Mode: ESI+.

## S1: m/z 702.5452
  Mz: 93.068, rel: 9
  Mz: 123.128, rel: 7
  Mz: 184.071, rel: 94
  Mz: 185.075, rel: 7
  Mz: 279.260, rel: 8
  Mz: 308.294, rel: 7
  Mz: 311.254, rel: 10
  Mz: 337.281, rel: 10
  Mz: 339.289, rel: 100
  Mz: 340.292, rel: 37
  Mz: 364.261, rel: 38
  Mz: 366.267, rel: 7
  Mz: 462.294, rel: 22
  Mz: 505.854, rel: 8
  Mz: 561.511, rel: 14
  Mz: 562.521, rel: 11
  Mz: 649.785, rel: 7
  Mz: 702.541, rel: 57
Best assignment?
Tentative composition C39H77NO7P+. (p = 0.65). RT = 607 s.
Annotated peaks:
  702.541 C39H77NO7P+ (precursor)
  562.521 C36H68NO3+ (C3H9O4P lost)
  462.294 C23H45NO6P+
  339.289 C21H39O3+
  308.294 C20H38NO+
  93.068 C7H9+

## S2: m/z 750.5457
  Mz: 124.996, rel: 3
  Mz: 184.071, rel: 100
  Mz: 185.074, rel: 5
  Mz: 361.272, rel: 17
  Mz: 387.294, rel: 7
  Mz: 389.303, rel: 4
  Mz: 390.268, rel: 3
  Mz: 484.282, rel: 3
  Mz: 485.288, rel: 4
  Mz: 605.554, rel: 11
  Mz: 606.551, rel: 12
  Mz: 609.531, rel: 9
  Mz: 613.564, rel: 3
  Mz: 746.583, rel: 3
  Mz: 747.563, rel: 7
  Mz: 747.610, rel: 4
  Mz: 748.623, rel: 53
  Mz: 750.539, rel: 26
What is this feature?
Tentative composition C40H81NO7PS+. (p = 0.75). RT = 616 s.
Annotated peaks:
  750.539 C40H81NO7PS+ (precursor)
  606.551 C35H77NO4P+ (C5H4O3S lost)
  389.303 C25H41O3+
  387.294 C22H43O3S+
  361.272 C23H37O3+

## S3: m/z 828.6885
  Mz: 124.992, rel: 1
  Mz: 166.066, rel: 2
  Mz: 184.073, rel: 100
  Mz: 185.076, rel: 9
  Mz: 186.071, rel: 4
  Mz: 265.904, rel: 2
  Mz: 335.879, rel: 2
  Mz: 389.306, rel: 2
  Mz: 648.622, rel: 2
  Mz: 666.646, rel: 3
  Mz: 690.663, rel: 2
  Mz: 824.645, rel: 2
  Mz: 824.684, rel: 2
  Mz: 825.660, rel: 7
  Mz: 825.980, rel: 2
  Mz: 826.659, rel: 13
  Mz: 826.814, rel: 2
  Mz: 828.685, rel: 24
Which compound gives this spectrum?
Tentative composition C48H95NO7P+. (p = 0.67). RT = 623 s

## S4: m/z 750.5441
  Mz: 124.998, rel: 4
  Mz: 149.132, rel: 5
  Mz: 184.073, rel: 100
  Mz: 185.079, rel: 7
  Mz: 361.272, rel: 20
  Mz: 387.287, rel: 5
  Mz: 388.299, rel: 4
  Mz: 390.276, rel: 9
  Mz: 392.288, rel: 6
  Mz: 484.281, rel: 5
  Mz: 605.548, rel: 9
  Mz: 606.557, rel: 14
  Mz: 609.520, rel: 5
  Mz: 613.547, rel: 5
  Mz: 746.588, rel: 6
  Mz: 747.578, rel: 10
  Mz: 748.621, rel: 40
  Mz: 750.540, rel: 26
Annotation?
Tentative composition C40H81NO7PS+. (p = 0.58). RT = 624 s.
Annotated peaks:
  750.540 C40H81NO7PS+ (precursor)
  484.281 C22H47NO6PS+
  361.272 C23H37O3+
  185.079 C9H13O4+
  149.132 C11H17+

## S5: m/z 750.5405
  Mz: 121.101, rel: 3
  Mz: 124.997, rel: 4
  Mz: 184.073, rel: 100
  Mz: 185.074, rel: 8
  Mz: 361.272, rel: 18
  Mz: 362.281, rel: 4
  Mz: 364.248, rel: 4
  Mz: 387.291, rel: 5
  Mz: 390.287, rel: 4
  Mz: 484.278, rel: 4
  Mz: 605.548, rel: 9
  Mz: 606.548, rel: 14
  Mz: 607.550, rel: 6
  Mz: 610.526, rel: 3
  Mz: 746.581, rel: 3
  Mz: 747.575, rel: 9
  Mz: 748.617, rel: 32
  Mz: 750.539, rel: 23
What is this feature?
Ion formula C43H77NO7P+; adduct and structure open. A better scan would help confirm this. (p = 0.94). RT = 630 s.
Annotated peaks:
  750.539 C43H77NO7P+ (precursor)
  605.548 C39H73O4+ (C4H4NO3P lost)
  484.278 C25H43NO6P+
  361.272 C23H37O3+

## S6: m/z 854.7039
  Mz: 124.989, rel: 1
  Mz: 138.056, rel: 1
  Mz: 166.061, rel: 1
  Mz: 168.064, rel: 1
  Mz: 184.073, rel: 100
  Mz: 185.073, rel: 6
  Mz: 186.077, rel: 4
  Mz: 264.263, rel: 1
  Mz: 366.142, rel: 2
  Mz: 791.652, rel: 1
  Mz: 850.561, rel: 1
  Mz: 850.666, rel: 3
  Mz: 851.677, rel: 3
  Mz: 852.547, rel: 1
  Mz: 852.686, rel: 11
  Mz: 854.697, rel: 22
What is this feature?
Ion C50H97NO7P+, likely [M+H]+ of C50H96NO7P; structure open. (p = 0.81). RT = 646 s

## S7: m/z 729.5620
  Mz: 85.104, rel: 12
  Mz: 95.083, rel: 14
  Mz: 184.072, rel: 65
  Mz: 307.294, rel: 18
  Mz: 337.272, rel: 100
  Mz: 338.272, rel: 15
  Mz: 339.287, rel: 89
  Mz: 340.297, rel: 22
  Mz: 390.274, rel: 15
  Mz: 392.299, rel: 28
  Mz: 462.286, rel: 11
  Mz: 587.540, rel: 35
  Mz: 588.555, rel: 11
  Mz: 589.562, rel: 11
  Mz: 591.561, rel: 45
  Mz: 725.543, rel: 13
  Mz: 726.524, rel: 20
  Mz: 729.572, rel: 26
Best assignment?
A weak lead: PE O-36:3, C41H78NO7P, [M+H]+. What was isolated is the M+1 isotope of that ion. (p = 0.70). RT = 648 s

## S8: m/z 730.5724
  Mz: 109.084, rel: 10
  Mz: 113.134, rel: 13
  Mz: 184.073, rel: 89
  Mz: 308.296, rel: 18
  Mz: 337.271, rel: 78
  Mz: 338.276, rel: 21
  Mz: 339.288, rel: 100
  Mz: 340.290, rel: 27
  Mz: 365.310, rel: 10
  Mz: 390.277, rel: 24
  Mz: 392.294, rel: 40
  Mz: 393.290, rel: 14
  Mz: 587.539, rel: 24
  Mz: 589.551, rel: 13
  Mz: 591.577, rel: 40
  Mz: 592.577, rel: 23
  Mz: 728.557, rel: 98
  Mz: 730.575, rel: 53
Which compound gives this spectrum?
Tentative composition C41H81NO7P+. (p = 0.81). RT = 650 s.
Annotated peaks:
  730.575 C41H81NO7P+ (precursor)
  589.551 C39H73O3+ (C2H8NO4P lost)
  587.539 C39H71O3+ (C2H10NO4P lost)
  339.288 C21H39O3+
  337.271 C21H37O3+
  308.296 C20H38NO+

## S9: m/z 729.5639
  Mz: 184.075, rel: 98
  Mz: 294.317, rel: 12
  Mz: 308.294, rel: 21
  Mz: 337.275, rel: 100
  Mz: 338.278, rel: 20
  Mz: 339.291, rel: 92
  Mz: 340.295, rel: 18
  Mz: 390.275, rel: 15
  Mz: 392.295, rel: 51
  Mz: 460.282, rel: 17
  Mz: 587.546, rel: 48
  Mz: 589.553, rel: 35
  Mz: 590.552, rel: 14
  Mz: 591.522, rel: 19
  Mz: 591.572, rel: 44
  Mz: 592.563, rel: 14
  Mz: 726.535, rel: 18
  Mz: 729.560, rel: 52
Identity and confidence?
Tentative composition C41H79NO7P+. What was isolated is the M+1 isotope of that ion. (p = 0.75). RT = 652 s

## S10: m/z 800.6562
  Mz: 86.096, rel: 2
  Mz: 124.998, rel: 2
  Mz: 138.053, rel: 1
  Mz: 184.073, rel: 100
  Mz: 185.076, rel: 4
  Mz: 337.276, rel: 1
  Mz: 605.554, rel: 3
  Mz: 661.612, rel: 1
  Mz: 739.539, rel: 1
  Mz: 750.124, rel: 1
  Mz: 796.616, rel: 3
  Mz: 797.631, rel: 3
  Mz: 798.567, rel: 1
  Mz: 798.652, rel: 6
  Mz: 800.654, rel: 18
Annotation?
Ion C46H91NO7P+, likely [M+H]+ of C46H90NO7P; structure open. (p = 0.88). RT = 652 s

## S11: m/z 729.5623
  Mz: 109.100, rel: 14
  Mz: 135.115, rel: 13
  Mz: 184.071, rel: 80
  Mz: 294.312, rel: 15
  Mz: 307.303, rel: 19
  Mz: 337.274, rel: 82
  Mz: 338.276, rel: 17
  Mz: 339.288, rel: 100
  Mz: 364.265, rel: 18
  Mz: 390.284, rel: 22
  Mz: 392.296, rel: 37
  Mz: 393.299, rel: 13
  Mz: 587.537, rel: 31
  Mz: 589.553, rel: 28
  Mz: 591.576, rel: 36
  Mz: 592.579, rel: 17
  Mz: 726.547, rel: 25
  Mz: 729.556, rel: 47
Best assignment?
Ion formula C41H79NO7P+; adduct and structure open. What was isolated is the M+1 isotope of that ion. (p = 0.92). RT = 654 s

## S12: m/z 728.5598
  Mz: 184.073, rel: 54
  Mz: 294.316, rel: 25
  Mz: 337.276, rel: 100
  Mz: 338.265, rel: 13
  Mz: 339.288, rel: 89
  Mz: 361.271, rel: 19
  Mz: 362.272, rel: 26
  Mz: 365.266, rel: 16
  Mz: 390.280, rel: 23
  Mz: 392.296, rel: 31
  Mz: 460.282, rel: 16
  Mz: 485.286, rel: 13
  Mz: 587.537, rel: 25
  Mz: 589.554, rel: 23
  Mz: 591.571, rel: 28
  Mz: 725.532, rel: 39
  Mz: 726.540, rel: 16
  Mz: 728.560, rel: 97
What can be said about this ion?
Tentative composition C41H79NO7P+. (p = 0.84). RT = 659 s.
Annotated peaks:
  728.560 C41H79NO7P+ (precursor)
  591.571 C39H75O3+ (C2H4NO4P lost)
  589.554 C39H73O3+ (C2H6NO4P lost)
  587.537 C39H71O3+ (C2H8NO4P lost)
  460.282 C23H43NO6P+
  390.280 C27H36NO+
  365.266 C22H37O4+
  361.271 C23H37O3+
  339.288 C21H39O3+
  338.265 C20H36NO3+
  294.316 C20H40N+

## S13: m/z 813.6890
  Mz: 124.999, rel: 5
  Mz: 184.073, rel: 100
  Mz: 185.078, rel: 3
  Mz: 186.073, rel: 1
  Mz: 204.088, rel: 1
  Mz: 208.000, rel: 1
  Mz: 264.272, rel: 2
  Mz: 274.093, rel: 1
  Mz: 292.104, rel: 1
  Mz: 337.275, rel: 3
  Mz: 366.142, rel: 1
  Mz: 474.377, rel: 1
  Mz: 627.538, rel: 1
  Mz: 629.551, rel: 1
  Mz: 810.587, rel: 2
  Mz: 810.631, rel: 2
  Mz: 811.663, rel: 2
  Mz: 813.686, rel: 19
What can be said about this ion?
Likely the lipid SM 42:2;O2 (C47H93N2O6P, [M+H]+). A better scan would help confirm this. (p = 0.85). RT = 660 s

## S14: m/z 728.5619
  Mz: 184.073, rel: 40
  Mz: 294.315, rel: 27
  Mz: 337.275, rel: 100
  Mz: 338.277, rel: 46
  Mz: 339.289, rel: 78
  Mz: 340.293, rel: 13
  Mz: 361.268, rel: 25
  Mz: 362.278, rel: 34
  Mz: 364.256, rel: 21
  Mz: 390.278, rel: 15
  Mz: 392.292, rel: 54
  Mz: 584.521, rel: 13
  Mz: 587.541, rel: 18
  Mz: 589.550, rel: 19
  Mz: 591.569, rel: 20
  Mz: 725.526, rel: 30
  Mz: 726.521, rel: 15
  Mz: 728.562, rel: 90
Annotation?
Tentative composition C41H79NO7P+. Class: Glycerophospholipids. (p = 0.84). RT = 661 s.
Annotated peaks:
  728.562 C41H79NO7P+ (precursor)
  591.569 C39H75O3+ (C2H4NO4P lost)
  587.541 C39H71O3+ (C2H8NO4P lost)
  362.278 C19H41NO3P+
  339.289 C21H39O3+
  337.275 C21H37O3+
  294.315 C20H40N+

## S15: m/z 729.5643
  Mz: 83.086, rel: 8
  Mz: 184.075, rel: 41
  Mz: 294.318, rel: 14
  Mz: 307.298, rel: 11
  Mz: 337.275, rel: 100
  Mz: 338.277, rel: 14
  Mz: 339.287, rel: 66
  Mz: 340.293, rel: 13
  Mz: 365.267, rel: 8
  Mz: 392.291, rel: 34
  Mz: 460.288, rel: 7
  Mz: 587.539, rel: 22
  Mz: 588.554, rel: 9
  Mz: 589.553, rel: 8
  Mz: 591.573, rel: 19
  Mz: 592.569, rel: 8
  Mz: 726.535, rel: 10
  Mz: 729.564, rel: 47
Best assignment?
A weak lead: PE O-36:3, C41H78NO7P, [M+H]+. What was isolated is the M+1 isotope of that ion. (p = 0.58). RT = 663 s

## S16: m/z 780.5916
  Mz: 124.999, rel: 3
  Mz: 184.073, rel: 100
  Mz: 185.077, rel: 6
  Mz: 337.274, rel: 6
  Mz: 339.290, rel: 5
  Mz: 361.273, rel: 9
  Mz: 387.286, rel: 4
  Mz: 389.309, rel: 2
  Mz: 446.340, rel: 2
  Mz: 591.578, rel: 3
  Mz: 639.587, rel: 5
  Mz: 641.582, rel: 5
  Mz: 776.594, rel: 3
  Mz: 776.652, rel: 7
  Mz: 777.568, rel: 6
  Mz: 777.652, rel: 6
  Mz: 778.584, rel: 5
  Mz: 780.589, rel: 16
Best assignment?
Tentative composition C45H83NO7P+. (p = 0.75). RT = 668 s.
Annotated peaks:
  780.589 C45H83NO7P+ (precursor)
  361.273 C23H37O3+
  339.290 C21H39O3+
  337.274 C21H37O3+

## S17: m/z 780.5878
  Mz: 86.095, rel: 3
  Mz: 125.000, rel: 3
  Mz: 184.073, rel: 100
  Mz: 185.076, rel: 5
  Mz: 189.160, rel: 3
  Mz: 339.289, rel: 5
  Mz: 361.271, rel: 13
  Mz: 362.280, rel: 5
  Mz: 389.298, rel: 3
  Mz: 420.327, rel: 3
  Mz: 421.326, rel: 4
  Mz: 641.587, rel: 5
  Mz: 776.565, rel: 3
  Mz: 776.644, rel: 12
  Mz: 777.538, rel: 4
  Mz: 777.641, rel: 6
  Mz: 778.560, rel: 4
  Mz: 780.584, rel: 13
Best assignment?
Tentative composition C45H83NO7P+. Class: Glycerophospholipids. (p = 0.83). RT = 671 s.
Annotated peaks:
  780.584 C45H83NO7P+ (precursor)
  641.587 C43H77O3+ (C2H6NO4P lost)
  362.280 C19H41NO3P+
  361.271 C23H37O3+
  339.289 C21H39O3+

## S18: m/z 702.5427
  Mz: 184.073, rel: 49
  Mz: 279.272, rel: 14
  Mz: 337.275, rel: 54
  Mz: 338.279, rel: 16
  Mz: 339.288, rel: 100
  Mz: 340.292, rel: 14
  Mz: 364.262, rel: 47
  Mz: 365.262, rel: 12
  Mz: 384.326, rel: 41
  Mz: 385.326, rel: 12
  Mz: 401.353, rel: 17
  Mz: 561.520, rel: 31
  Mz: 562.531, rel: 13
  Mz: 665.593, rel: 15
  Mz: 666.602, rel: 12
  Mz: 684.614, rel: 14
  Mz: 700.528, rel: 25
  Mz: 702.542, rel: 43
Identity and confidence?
Tentative composition C39H77NO7P+. (p = 0.80). RT = 674 s.
Annotated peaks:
  702.542 C39H77NO7P+ (precursor)
  562.531 C33H73NO3P+ (C6H4O4 lost)
  561.520 C37H69O3+ (C2H8NO4P lost)
  384.326 C26H42NO+
  339.288 C21H39O3+

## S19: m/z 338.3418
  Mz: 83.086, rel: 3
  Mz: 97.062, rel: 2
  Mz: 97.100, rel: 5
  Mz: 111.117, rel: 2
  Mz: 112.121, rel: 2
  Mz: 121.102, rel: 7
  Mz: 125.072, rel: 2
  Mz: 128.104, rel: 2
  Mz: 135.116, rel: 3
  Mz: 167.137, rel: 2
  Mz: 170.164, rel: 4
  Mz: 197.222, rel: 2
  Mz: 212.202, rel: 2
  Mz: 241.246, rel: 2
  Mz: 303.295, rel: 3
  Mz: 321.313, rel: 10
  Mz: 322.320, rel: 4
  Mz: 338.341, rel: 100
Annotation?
Tentative composition C22H44NO+. RT = 679 s

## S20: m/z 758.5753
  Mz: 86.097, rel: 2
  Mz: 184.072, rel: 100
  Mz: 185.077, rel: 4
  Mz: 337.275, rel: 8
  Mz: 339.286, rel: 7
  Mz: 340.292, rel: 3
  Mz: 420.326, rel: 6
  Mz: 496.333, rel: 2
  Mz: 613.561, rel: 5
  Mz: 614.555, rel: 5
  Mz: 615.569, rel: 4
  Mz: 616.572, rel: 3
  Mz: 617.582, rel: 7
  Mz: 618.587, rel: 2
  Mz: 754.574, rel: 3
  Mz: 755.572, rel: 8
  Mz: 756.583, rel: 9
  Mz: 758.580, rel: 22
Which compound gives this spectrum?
Likely the lipid PC 34:2 (C42H80NO8P, [M+H]+). A better scan would help confirm this. (p = 0.72). RT = 682 s.
Annotated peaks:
  615.569 C41H75O3+ (CH6NO5P lost)
  420.326 C22H47NO4P+
  339.286 C21H39O3+

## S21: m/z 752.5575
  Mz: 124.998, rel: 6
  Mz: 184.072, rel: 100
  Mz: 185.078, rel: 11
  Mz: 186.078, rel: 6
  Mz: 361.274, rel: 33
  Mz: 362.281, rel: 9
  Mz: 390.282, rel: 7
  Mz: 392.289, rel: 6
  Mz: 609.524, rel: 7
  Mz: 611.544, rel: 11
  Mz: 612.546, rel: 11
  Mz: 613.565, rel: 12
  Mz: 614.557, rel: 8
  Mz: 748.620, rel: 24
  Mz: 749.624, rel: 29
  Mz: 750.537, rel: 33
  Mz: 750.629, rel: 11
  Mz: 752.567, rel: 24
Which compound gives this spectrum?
Tentative composition C43H79NO7P+. (p = 0.55). RT = 696 s.
Annotated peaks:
  612.546 C37H75NO3P+ (C6H4O4 lost)
  392.289 C20H43NO4P+
  361.274 C23H37O3+
  124.998 C2H6O4P+

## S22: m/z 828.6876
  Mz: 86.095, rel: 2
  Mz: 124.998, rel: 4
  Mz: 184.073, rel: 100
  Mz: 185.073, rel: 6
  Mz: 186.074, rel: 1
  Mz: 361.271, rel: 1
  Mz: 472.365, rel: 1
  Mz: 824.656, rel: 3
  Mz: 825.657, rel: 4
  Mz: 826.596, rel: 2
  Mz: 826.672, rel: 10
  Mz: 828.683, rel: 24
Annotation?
Tentative composition C48H95NO7P+. (p = 0.67). RT = 698 s.
Annotated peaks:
  828.683 C48H95NO7P+ (precursor)
  124.998 C2H6O4P+

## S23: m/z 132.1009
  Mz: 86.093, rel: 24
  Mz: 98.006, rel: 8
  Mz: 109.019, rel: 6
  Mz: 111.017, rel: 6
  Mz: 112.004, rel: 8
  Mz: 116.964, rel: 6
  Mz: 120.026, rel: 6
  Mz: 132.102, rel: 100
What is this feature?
Tentative composition C6H14NO2+. RT = 707 s

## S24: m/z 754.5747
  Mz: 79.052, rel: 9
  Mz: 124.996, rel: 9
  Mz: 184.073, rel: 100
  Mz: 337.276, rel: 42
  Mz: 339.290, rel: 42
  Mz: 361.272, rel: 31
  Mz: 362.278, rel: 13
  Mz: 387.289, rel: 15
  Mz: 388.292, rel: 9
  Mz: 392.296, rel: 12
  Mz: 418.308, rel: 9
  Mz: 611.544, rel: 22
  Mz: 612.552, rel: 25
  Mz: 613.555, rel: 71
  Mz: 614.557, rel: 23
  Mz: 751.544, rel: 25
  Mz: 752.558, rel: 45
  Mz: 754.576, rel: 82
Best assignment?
Tentative composition C43H81NO7P+. (p = 0.75). RT = 709 s.
Annotated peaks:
  754.576 C43H81NO7P+ (precursor)
  613.555 C41H73O3+ (C2H8NO4P lost)
  611.544 C41H71O3+ (C2H10NO4P lost)
  418.308 C22H45NO4P+
  387.289 C25H39O3+
  361.272 C23H37O3+
  339.290 C21H39O3+

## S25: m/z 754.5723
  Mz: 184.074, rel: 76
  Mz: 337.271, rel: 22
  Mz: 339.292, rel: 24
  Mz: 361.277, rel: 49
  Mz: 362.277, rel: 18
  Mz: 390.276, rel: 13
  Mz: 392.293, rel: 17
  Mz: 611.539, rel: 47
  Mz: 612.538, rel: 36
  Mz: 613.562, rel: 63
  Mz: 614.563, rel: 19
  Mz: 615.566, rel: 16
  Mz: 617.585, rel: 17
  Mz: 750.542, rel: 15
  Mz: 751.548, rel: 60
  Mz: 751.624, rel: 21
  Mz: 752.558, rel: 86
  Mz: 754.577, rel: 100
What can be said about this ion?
Tentative composition C43H81NO7P+. (p = 0.75). RT = 710 s.
Annotated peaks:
  754.577 C43H81NO7P+ (precursor)
  617.585 C41H77O3+ (C2H4NO4P lost)
  611.539 C41H71O3+ (C2H10NO4P lost)
  337.271 C21H37O3+

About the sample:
Source: Homo sapiens
Instrument: maXis
This injection: blank injection
Study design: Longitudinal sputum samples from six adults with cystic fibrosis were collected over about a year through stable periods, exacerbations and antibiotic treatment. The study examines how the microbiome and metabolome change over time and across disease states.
Material: sputum
Clinical group: cystic fibrosis
Method: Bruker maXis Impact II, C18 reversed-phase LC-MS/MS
Extract: ethyl acetate and methanol
Title: Longitudinal CF Sputum Samples
Accession: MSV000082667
